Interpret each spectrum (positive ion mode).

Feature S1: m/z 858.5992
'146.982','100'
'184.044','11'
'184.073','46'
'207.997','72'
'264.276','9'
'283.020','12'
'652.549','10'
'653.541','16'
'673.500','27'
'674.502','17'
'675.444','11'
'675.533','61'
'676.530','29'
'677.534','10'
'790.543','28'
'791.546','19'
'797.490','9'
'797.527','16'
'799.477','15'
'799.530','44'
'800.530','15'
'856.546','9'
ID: Best ion formula, uncertain: C50H85NO8P+. RT = 503 s

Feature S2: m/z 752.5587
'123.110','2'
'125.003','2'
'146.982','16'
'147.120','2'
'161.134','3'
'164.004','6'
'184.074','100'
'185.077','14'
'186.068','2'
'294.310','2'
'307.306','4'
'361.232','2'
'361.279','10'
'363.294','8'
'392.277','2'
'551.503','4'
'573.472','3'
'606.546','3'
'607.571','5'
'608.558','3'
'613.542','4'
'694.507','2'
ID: Best ion formula, uncertain: C43H79NO7P+. RT = 508 s.
Peak assignments: m/z 551.503 C35H67O4+ | m/z 184.074 C12H10NO+

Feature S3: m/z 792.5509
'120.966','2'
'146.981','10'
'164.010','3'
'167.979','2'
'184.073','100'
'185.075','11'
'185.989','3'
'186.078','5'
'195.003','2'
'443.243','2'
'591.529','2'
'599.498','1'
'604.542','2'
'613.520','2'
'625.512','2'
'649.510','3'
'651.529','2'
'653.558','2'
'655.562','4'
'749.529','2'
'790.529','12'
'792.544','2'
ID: Best ion formula, uncertain: C45H79NO8P+. RT = 510 s.
Peak assignments: m/z 792.544 precursor | m/z 655.562 C43H75O4+ | m/z 184.073 C5H15NO4P+

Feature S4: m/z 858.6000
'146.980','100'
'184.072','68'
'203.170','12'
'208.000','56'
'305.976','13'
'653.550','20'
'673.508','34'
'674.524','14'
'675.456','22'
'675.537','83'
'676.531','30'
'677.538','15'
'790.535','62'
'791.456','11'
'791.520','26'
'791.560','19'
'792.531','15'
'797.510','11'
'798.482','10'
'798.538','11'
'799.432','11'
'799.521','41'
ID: Best ion formula, uncertain: C48H86NNaO8P+. A better scan would help confirm this. RT = 513 s.
Peak assignments: m/z 799.521 C45H77NaO8P+ | m/z 798.538 C45H78NNaO7P+ | m/z 790.535 C43H78NNaO8P+ | m/z 675.537 C45H71O4+ | m/z 675.456 C37H67NNaO6P+•

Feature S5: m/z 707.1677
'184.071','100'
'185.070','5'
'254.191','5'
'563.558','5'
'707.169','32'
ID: Likely siloxane background ion. A better scan would help confirm this. RT = 520 s

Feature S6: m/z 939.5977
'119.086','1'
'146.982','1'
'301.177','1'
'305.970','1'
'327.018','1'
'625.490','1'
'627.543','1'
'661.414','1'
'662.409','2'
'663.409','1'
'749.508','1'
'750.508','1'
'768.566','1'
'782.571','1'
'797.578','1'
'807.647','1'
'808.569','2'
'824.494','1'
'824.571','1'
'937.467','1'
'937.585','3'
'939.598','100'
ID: Best ion formula, uncertain: C56H84NaO10+. This ion alone may not settle the call. RT = 520 s

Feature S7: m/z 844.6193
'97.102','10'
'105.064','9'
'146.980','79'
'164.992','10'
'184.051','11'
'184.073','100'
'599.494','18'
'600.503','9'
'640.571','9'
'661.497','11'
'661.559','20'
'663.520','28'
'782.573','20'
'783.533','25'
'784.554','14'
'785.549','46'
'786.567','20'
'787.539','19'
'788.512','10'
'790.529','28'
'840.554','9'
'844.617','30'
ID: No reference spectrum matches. Formula: undetermined. Neutral losses: C3H9N to 785.549. RT = 523 s

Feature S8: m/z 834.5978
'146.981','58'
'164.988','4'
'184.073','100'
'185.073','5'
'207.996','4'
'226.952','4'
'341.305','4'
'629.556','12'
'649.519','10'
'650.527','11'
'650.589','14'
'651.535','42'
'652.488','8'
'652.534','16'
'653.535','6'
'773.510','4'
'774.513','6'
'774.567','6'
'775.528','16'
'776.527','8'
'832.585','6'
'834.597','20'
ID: Probably PC 40:6, C48H84NO8P, as [M+H]+. A better scan would help confirm this. RT = 537 s.
Peak assignments: m/z 834.597 precursor | m/z 775.528 C45H76O8P+ | m/z 652.488 C34H71NO8P+ | m/z 650.589 C44H76NO2+ | m/z 341.305 C21H41O3+ | m/z 184.073 C5H15NO4P+

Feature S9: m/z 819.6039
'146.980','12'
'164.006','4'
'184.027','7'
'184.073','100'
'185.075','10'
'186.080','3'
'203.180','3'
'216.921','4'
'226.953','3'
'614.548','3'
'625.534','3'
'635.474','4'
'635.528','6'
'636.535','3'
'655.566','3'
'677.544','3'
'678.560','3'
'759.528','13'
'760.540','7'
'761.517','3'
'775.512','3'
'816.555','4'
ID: Tentatively the lipid SM 42:7;O3 (C47H83N2O7P, [M+H]+). A better scan would help confirm this. RT = 538 s.
Peak assignments: m/z 759.528 C45H76O7P+ | m/z 184.073 C5H15NO4P+

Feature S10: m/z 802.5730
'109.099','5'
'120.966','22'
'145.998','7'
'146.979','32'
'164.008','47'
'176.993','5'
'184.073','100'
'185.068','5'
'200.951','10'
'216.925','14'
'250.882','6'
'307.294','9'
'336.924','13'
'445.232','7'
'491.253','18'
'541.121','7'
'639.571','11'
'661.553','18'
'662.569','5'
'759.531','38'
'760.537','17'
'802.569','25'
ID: Best ion formula, uncertain: C47H81NO7P+. A better scan would help confirm this. RT = 539 s.
Peak assignments: m/z 802.569 precursor | m/z 759.531 C45H76O7P+ | m/z 639.571 C43H75O3+ | m/z 491.253 C27H40O6P+ | m/z 445.232 C22H38O7P+ | m/z 184.073 C5H15NO4P+

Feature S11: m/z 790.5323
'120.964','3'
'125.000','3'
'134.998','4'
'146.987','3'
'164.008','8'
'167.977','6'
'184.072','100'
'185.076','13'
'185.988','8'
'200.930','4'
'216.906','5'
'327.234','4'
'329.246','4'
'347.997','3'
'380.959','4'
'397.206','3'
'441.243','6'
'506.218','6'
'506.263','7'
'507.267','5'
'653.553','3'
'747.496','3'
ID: Best ion formula, uncertain: C45H77NO8P+. A better scan would help confirm this. RT = 554 s.
Peak assignments: m/z 506.263 C27H41NO6P+ | m/z 329.246 C22H33O2+ | m/z 184.072 C9H12O4+•

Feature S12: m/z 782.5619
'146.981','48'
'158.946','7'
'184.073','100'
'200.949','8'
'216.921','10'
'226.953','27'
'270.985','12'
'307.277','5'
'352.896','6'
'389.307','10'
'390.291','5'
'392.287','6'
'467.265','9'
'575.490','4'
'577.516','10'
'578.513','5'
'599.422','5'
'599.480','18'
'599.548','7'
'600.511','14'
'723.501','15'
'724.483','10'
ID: Best ion formula, uncertain: C42H82NNaO8P+. Class: Glycerophospholipids. RT = 585 s.
Peak assignments: m/z 158.946 C2HNaO5P+ | m/z 146.981 C2H5NaO4P+

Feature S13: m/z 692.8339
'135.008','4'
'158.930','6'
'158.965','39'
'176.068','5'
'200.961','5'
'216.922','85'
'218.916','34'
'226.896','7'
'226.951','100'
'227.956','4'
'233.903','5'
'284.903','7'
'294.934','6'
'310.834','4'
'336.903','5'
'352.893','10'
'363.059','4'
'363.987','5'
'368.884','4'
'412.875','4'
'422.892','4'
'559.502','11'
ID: Likely inorganic or metal-containing ion. RT = 589 s

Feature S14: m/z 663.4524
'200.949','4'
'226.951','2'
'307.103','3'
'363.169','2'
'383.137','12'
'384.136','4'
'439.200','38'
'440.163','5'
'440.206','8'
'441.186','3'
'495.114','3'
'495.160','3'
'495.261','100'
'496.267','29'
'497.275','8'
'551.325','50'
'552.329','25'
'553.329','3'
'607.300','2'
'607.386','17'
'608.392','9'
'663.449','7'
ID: Ion formula C42H64O4P+; adduct and structure open. A better scan would help confirm this. RT = 595 s

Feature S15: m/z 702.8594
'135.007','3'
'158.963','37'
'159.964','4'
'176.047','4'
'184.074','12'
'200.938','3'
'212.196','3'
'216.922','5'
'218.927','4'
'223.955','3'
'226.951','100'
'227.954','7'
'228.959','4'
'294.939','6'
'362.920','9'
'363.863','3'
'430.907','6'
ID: Reads as salt cluster ion (C7H14O21P2Na9+). A better scan would help confirm this. RT = 602 s

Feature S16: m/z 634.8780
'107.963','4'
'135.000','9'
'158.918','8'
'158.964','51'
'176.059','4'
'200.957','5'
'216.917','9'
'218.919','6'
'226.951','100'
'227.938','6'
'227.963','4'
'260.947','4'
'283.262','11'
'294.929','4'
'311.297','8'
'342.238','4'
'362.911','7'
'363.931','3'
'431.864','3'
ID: Likely inorganic or metal-containing ion. RT = 603 s

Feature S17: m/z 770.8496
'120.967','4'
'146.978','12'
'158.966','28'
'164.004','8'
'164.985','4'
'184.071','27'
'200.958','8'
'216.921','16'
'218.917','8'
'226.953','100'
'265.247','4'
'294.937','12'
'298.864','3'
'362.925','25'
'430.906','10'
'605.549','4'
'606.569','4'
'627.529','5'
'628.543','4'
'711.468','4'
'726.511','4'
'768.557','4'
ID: Reads as salt cluster ion (C11H7O18F6Na10+). A better scan would help confirm this. RT = 605 s

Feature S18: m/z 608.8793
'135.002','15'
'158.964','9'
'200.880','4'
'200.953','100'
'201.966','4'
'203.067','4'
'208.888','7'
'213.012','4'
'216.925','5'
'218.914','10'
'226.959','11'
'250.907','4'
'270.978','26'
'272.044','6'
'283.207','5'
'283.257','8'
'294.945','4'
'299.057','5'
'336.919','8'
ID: Likely inorganic or metal-containing ion. RT = 605 s

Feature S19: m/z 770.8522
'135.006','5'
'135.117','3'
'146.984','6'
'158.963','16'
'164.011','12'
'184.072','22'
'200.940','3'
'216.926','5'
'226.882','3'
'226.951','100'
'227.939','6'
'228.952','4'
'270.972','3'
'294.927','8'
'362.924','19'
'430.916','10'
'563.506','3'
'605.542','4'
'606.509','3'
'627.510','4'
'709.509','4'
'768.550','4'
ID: Reads as salt cluster ion (C11H7O18F6Na10+). RT = 610 s

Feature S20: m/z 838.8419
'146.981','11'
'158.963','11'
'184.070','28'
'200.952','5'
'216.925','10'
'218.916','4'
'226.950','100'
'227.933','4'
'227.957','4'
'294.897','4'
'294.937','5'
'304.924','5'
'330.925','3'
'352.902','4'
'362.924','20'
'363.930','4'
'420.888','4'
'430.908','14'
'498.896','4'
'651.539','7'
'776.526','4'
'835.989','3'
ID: Reads as salt cluster ion (C9H8O17F12P2Na7+). RT = 610 s

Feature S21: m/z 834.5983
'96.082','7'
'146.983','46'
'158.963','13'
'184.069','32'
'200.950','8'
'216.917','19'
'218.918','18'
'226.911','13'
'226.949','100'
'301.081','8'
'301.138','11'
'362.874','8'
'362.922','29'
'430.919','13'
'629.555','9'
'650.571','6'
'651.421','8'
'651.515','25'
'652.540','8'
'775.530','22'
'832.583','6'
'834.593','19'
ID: Best ion formula, uncertain: C48H85NO8P+. Much of the strong signal is not assigned to this ion. RT = 612 s

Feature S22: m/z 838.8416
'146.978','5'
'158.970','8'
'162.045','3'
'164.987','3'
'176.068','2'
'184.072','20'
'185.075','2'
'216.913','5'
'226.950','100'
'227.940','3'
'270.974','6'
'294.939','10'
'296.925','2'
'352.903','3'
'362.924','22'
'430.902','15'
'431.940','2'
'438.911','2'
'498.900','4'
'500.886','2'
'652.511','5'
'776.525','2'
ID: Reads as salt cluster ion (C12H12O24Na13+). A better scan would help confirm this. RT = 617 s

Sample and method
Source given for the study: animalia
MS platform: maXis
Preparation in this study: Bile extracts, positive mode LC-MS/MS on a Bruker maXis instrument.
Material: bile
Method: positive mode LC-MS/MS, maXis
Study: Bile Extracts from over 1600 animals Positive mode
